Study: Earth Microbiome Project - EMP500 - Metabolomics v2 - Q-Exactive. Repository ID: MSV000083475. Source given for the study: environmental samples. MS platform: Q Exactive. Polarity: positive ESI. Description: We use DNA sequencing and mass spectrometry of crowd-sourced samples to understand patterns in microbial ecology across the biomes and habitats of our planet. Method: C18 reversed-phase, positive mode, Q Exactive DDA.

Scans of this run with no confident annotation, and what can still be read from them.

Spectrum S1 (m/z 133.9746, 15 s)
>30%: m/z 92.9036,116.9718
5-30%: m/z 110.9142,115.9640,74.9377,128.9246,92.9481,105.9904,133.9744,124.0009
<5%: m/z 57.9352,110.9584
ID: Reads as inorganic or metal-containing ion. A better scan would help confirm this.

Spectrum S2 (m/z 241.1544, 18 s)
>30%: m/z 241.1545 [C12H21N2O3+ (precursor)],104.1069 [C5H14NO+]
5-30%: m/z 144.9871,58.0655 [C3H8N+],62.9821
<5%: m/z 156.9871,84.0808 [C5H10N+],104.9922,223.0188,120.9873,205.0079
ID: Tentative composition C12H21N2O3+. The call may need more than this one scan.

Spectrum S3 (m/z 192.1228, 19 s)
>30%: m/z 192.1228 [C8H18NO4+ (precursor)]
5-30%: m/z 60.0812 [C3H10N+],133.0493 [C5H9O4+ (C3H9N lost)],102.0913 [C5H12NO+ (C3H6O3 lost)],105.0546 [C4H9O3+ (C4H9NO lost)],87.0441 [C4H7O2+]
<5%: m/z 59.0496 [C3H7O+],133.0334,75.0443 [C3H7O2+],73.0286 [C3H5O2+],89.0233 [C3H5O3+],58.0654 [C3H8N+],115.0388 [C5H7O3+ (C3H11NO lost)],132.1019 [C6H14NO2+ (C2H4O2 lost)],71.0494,132.0028,101.0234
ID: Likely formula C8H18NO4 ([M]+, ion C8H18NO4+).
Chance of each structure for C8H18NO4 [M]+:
COC(C(=O)O)C(O)C[N+](C)(C)C (in silico) (15%)
COC(=O)C(O)C(O)C[N+](C)(C)C (in silico) (4%)
other (81%)

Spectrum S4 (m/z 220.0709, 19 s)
>30%: m/z 160.9974 [C3H7NaO4P+ (C3H9N lost)]
5-30%: m/z 86.0965 [C5H12N+],220.0730 [C6H16NNaO4P+ (precursor)],174.0194
<5%: m/z 102.0913 [C5H12NO+],100.1120
ID: Tentative composition C6H16NNaO4P+.
Chance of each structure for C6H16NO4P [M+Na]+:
2-[hydroxy(methoxy)phosphoryl]oxyethyl-trimethylazanium, COP(=O)([O-])OCC[N+](C)(C)C (21%)
other (79%)

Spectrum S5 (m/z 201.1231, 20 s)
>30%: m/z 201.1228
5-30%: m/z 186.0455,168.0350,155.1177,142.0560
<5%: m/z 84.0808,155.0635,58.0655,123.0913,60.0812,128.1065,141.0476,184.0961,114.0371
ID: The ion is C9H17N2O3+. A better scan would help confirm this.

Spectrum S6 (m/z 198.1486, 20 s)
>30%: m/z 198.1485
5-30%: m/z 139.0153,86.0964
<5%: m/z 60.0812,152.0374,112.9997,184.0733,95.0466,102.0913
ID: Tentative composition C11H20NO2+.

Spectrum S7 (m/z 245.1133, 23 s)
>30%: m/z 245.1133 [C10H17N2O5+ (precursor)]
5-30%: m/z 186.0997,230.0896 [C9H14N2O5+•]
<5%: m/z 209.0919 [C10H13N2O3+ (2 H2O lost)],137.0707 [C7H9N2O+],199.1068 [C9H15N2O3+ (CH2O2 lost)],84.0809 [C5H10N+],227.1025 [C10H15N2O4+ (H2O lost)],184.0843,150.0785,151.0864 [C8H11N2O+ (C2H6O4 lost)],197.0915 [C9H13N2O3+ (CH4O2 lost)],168.0895,163.0868,123.0915,70.0653,185.0739,181.0970,170.0808
ID: [M+H]+ of C10H16N2O5, probably Palythine, COC1=C(NCC(=O)O)CC(O)(CO)CC1=N. Likely class: Carboxylic acids and derivatives.
Chance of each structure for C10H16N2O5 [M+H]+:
Palythine, COC1=C(NCC(=O)O)CC(O)(CO)CC1=N (79%)
other (21%)

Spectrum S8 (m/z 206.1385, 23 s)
>30%: m/z 206.1389 [C9H20NO4+ (precursor)],60.0812 [C3H10N+],147.0474
5-30%: m/z 147.0653 [C6H11O4+ (C3H9N lost)],146.9722,73.0286 [C3H5O2+],58.0656 [C3H8N+]
<5%: m/z 86.0965 [C5H12N+],115.0390,75.0443 [C3H7O2+],69.0338 [C4H5O+],132.1019 [C6H14NO2+ (C3H6O2 lost)],119.0703 [C5H11O3+ (C4H9NO lost)],87.0441 [C4H7O2+],61.0110,85.0285 [C4H5O2+],87.0264,59.0496 [C3H7O+],83.0128 [C4H3O2+],97.0283 [C5H5O2+],55.0184 [C3H3O+],129.0370,99.0439 [C5H7O2+],129.0544 [C6H9O3+ (C3H11NO lost)],89.0596 [C4H9O2+],160.1114,162.0584,101.0596
ID: Likely formula C9H19NO4 ([M+H]+, ion C9H20NO4+).
Chance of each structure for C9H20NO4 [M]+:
C[N+](C)(C)CC1OC(CO)C(O)C1O (15%)
other (85%)
